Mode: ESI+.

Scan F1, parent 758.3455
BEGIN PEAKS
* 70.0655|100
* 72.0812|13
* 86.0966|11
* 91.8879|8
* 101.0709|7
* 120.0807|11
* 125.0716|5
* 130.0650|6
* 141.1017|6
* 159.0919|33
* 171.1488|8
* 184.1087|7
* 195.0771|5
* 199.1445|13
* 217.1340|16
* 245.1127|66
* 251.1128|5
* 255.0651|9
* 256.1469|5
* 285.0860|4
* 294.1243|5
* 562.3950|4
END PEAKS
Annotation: Tentative composition C34H48N9O11+. A better scan would help confirm this. Confidence 0.73. tR 4.9 min.
Fragment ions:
294.1243: C17H16N3O2+
255.0651: C15H11O4+
245.1127: C10H17N2O5+
217.1340: C13H17N2O+
199.1445: C10H19N2O2+
195.0771: C9H11N2O3+
184.1087: C8H14N3O2+
171.1488: C9H19N2O+
159.0919: C10H11N2+
141.1017: C7H13N2O+
130.0650: C9H8N+
125.0716: C6H9N2O+
120.0807: C8H10N+
101.0709: C4H9N2O+
86.0966: C5H12N+
72.0812: C4H10N+
70.0655: C4H8N+

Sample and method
MS platform: Q Exactive
Preparation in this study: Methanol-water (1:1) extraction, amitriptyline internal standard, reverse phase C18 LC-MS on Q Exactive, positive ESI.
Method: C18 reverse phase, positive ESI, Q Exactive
Medium: diluted BHI
Setting: anaerobic
Treatment: reference chemical mix
Extract: methanol-water (1:1)
Time: 6 h
Run type: medium control
Project: Bacteroides thetaiotaomicron
